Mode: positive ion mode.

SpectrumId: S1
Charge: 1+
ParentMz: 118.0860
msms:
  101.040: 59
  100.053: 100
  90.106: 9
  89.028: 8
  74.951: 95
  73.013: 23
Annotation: Composition C5H12NO2+; not identified further. This scan alone may not settle the call. Some main peaks are unassigned, so the spectrum may be mixed. RT = 5.4 min

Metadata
Source: Homo sapiens
Acquired on: LTQ Orbitrap Velos (Thermo Scientific)
Material: maternal plasma
Study: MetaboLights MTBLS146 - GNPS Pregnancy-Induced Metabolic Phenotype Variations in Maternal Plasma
